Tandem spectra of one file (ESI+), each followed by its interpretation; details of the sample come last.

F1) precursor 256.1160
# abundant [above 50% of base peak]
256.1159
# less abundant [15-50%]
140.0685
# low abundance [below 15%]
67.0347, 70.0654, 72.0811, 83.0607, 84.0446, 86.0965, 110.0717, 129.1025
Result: Peaks explained: 140.0685 C5H11NNaO2+, 86.0965 C5H12N+, 84.0446 C4H6NO+, 72.0811 C4H10N+, 70.0654 C4H8N+. Ion C10H19NNaO5+, likely [M+Na]+ of C10H19NO5; structure open. Elutes at 2.7 min.

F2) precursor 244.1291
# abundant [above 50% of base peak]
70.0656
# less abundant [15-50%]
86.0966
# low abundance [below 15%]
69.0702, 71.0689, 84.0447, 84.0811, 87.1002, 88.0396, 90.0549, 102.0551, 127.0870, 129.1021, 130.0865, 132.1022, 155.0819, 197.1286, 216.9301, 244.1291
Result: Tentatively Pro-Gly-Ala, CC(NC(=O)CNC(=O)C1CCCN1)C(=O)O or a related isomer (C10H17N3O4, [M+H]+). Elutes at 3.1 min.
Chance of each structure for C10H17N3O4 [M+H]+: Pro-Gly-Ala, CC(NC(=O)CNC(=O)C1CCCN1)C(=O)O 0.27 | none of these 0.73

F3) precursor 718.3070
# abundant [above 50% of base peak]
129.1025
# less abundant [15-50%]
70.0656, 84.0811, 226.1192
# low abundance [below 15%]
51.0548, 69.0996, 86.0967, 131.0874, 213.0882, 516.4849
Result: Peaks explained: 226.1192 C10H16N3O3+, 129.1025 C6H13N2O+, 84.0811 C5H10N+, 70.0656 C4H8N+. Best ion formula, uncertain: C29H48N7O12S+. Elutes at 2.9 min.

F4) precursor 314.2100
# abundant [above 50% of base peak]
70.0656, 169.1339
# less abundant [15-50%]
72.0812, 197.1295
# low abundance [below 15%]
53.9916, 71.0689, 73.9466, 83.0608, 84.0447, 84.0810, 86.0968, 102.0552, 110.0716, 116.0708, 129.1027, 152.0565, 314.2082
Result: Fragments with one fitting formula: 86.0968 C5H12N+, 84.0810 C5H10N+, 84.0447 C4H6NO+, 72.0812 C4H10N+, 70.0656 C4H8N+. Often a marker: 70.0656 (proline immonium); isomers are possible. Formula: undetermined. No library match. Elutes at 2.3 min.

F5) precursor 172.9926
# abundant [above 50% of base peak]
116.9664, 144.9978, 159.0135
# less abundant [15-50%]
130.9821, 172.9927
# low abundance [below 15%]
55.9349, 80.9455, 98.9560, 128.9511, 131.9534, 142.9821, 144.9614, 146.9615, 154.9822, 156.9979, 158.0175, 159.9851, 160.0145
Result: Reads as inorganic or metal-containing ion. Elutes at 1.6 min.

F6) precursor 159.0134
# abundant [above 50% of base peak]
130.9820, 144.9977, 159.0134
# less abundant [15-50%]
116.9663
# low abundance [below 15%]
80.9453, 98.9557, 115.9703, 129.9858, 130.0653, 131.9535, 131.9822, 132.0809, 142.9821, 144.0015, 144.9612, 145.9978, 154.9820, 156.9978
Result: Reads as inorganic or metal-containing ion. Elutes at 1.6 min.

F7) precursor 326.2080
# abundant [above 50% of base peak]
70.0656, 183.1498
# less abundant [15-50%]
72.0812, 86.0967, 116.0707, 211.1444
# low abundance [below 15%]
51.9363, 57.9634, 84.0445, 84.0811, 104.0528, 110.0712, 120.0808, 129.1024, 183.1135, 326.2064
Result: Fragments: 211.1444 C11H19N2O2+, 183.1498 C10H19N2O+, 86.0967 C5H12N+, 70.0656 C4H8N+. Tentatively Pro-Ile-Pro, CCC(C)C(NC(=O)C1CCCN1)C(=O)N1CCCC1C(=O)O or a related isomer (C16H27N3O4, [M+H]+). Elutes at 2.9 min.
Chance of each structure for C16H27N3O4 [M+H]+: Pro-Ile-Pro, CCC(C)C(NC(=O)C1CCCN1)C(=O)N1CCCC1C(=O)O 0.39 | Pro-Leu-Pro, CC(C)CC(NC(=O)C1CCCN1)C(=O)N1CCCC1C(=O)O 0.07 | Ile-Pro-Pro, CCC(C)C(N)C(=O)N1CCCC1C(=O)N1CCCC1C(=O)O 0.04 | none of these 0.50

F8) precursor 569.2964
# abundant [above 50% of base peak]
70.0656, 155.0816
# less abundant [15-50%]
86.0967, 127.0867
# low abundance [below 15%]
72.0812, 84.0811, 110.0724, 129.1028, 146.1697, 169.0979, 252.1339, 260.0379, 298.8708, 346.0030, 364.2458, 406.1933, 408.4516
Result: Fragments with one fitting formula: 155.0816 C7H11N2O2+, 127.0867 C6H11N2O+, 86.0967 C5H12N+, 84.0811 C5H10N+, 70.0656 C4H8N+. Often a marker: 86.0967 (leucine or isoleucine immonium), 70.0656 (proline immonium); isomers are possible. Formula: undetermined. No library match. Elutes at 3.2 min.

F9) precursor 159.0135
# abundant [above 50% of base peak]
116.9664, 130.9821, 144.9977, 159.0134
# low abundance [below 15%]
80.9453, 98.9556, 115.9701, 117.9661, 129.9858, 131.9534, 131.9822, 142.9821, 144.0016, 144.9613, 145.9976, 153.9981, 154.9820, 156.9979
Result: Reads as inorganic or metal-containing ion. Elutes at 2.6 min.

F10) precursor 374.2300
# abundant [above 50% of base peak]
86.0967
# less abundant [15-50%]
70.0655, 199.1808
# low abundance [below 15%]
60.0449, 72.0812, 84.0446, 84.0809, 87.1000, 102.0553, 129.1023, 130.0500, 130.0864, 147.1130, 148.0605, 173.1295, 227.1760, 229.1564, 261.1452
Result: Fragments: 199.1808 C11H23N2O+, 86.0967 C5H12N+. Tentatively Ile-Ile-Glu, CCC(C)C(N)C(=O)NC(C(=O)NC(CCC(=O)O)C(=O)O)C(C)CC or a related isomer (C17H31N3O6, [M+H]+). Elutes at 2.6 min.
Chance of each structure for C17H31N3O6 [M+H]+: Ile-Ile-Glu, CCC(C)C(N)C(=O)NC(C(=O)NC(CCC(=O)O)C(=O)O)C(C)CC 0.16 | Leu-Leu-Glu, CC(C)CC(N)C(=O)NC(CC(C)C)C(=O)NC(CCC(=O)O)C(=O)O 0.10 | Ile-Leu-Glu, CCC(C)C(N)C(=O)NC(CC(C)C)C(=O)NC(CCC(=O)O)C(=O)O 0.07 | Leu-Ile-Glu, CCC(C)C(NC(=O)C(N)CC(C)C)C(=O)NC(CCC(=O)O)C(=O)O 0.05 | none of these 0.62

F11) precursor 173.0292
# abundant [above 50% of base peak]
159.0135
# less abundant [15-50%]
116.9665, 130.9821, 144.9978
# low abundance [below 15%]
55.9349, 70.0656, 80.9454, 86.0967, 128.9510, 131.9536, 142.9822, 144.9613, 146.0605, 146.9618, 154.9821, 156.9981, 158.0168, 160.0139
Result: Likely magnesium adduct ion: MgC4H6N4ONa+. Elutes at 2.3 min.

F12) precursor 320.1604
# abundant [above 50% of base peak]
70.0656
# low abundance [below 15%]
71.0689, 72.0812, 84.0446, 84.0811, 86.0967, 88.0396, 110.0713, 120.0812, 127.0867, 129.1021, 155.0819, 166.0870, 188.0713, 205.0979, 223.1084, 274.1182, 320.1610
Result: Fragments: 188.0713 C11H10NO2+, 155.0819 C7H11N2O2+, 129.1021 C6H13N2O+, 127.0867 C6H11N2O+, 72.0812 C4H10N+, 70.0656 C4H8N+. Tentatively Pro-Gly-Phe, O=C(CNC(=O)C1CCCN1)NC(Cc1ccccc1)C(=O)O or a related isomer (C16H21N3O4, [M+H]+). Elutes at 2.6 min.
Chance of each structure for C16H21N3O4 [M+H]+: Pro-Gly-Phe, O=C(CNC(=O)C1CCCN1)NC(Cc1ccccc1)C(=O)O 0.65 | none of these 0.35

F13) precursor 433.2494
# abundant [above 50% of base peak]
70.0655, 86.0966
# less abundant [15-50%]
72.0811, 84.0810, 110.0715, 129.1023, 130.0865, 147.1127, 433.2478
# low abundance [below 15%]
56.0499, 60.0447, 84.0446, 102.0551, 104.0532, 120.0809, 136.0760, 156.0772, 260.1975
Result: Assigned ions: 129.1023 C6H13N2O+, 86.0966 C5H12N+, 84.0810 C5H10N+, 70.0655 C4H8N+. Ion C19H37N4O5S+, likely [M+H]+ of C19H36N4O5S; structure open. Likely class: Polypeptides. Elutes at 3.1 min.

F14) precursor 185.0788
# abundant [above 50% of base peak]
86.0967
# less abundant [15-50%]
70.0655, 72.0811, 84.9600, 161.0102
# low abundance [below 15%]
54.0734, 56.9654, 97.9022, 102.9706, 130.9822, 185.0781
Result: Best ion formula, uncertain: C5H9N6O2+. Possibly formed in the source. Much of the strong signal is not assigned to this ion. Elutes at 2.2 min.

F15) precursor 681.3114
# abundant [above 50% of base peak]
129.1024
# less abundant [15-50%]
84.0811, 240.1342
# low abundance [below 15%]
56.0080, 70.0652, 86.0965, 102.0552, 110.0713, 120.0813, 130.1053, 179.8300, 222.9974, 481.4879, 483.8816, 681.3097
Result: Fragments with one fitting formula: 129.1024 C6H13N2O+, 120.0813 C8H10N+, 110.0713 C5H8N3+, 84.0811 C5H10N+, 70.0652 C4H8N+. Often a marker: 84.0811 (lysine or pipecolate immonium); isomers are possible. Ranked ion formulas (unconfirmed): C33H46N4NaO10+, score 0.08. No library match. Elutes at 3.0 min.

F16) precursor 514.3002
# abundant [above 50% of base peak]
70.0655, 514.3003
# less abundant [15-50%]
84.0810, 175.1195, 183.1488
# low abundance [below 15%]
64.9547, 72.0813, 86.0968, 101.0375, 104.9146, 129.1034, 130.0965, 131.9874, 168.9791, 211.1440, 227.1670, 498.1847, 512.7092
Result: Best ion formula, uncertain: C25H41N5NaO5+. This ion alone may not settle the call. Elutes at 2.5 min.

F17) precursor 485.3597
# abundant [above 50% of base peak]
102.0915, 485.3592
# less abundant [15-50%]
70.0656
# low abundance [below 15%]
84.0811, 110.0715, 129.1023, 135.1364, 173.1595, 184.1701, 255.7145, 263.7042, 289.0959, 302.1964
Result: Main product ions: 102.0915 C5H12NO+, 84.0811 C5H10N+, 70.0656 C4H8N+. Tentatively CC1(C)CC(OC(=O)CCC(=O)OC2CC(C)(C)N(CCO)C(C)(C)C2)CC(C)(C)N1CCO or a related isomer (C26H48N2O6, [M+H]+). Elutes at 2.4 min.
Chance of each structure for C26H48N2O6 [M+H]+: CC1(C)CC(OC(=O)CCC(=O)OC2CC(C)(C)N(CCO)C(C)(C)C2)CC(C)(C)N1CCO 0.38 | CCON1C(C)(C)CC(OC(=O)CCC(=O)OC2CC(C)(C)N(OCC)C(C)(C)C2)CC1(C)C 0.04 | none of these 0.58

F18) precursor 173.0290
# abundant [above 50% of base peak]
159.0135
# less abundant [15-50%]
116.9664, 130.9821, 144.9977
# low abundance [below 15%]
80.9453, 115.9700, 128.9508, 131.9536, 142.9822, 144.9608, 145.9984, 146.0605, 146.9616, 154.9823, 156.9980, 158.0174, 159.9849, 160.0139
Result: Likely magnesium adduct ion: MgC4H6N4ONa+. Elutes at 1.8 min.

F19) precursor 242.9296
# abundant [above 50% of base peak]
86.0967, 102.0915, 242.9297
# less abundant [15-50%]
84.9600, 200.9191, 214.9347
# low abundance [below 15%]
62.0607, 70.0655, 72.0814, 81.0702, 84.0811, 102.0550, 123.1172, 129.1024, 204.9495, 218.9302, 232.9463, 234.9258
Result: Mass differences fit CO to 214.9347, C2H2O to 200.9191. Formula: undetermined. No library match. Elutes at 2.6 min.

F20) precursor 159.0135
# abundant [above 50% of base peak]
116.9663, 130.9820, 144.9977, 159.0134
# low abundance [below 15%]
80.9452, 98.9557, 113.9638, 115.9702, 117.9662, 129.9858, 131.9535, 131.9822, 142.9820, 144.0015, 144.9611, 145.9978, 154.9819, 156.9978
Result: Reads as inorganic or metal-containing ion. Elutes at 3.1 min.

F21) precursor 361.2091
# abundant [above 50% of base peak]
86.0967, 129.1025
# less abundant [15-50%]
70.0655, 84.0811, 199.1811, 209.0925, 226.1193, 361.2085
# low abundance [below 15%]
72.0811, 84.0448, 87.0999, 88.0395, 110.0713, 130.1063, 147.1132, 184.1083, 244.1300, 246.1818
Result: Assigned ions: 129.1025 C6H13N2O+, 86.0967 C5H12N+, 84.0811 C5H10N+. Tentatively Asp-Lys-Val, CC(C)C(NC(=O)C(CCCCN)NC(=O)C(N)CC(=O)O)C(=O)O or a related isomer (C15H28N4O6, [M+H]+). Likely class: Polypeptides. Elutes at 2.5 min.
Chance of each structure for C15H28N4O6 [M+H]+: Asp-Lys-Val, CC(C)C(NC(=O)C(CCCCN)NC(=O)C(N)CC(=O)O)C(=O)O 0.36 | Lys-Asp-Val, CC(C)C(NC(=O)C(CC(=O)O)NC(=O)C(N)CCCCN)C(=O)O 0.03 | none of these 0.61

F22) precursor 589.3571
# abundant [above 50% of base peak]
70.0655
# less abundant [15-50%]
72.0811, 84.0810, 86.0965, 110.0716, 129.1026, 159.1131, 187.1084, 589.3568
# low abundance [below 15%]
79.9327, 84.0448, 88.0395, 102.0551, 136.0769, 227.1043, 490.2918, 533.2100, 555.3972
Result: Fragments with one fitting formula: 159.1131 C7H15N2O2+, 129.1026 C6H13N2O+, 110.0716 C5H8N3+, 86.0965 C5H12N+, 70.0655 C4H8N+. Often a marker: 110.0716 (histidine immonium), 86.0965 (leucine or isoleucine immonium), 70.0655 (proline immonium); isomers are possible. Ranked ion formulas (unconfirmed): C26H49N6O9+, score 0.09. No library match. Elutes at 3.1 min.

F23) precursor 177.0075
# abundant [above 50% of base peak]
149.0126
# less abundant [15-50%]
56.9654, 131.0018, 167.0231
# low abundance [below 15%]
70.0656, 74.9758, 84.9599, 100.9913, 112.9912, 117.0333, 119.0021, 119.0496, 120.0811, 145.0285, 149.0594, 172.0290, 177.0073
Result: Likely calcium adduct ion: CaC4H9O5+. Elutes at 2.9 min.

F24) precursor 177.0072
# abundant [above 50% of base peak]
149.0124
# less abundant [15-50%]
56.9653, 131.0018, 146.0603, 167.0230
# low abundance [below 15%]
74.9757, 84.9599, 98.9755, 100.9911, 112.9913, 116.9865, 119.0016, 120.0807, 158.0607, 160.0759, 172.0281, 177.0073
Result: Likely calcium adduct ion: CaC4H9O5+. Elutes at 1.7 min.

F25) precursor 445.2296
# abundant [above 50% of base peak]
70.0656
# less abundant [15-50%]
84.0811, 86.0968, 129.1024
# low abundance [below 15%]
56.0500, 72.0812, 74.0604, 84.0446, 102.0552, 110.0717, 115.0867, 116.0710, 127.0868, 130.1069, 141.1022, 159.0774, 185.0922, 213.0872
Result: Fragments with one fitting formula: 129.1024 C6H13N2O+, 86.0968 C5H12N+, 84.0811 C5H10N+, 72.0812 C4H10N+, 70.0656 C4H8N+. Often a marker: 86.0968 (leucine or isoleucine immonium), 84.0811 (lysine or pipecolate immonium), 70.0656 (proline immonium); isomers are possible. Ranked ion formulas (unconfirmed): C19H33N4O8+, score 0.47. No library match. Elutes at 2.5 min.

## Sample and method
Source: Mus musculus
Instrument: Q Exactive
Extract: methanol-water (1:1)
Material: duodenum
Method: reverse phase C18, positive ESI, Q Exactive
Title: ABX 3D Mouse Plates 1-16
Keywords: 3DMouse
Accession: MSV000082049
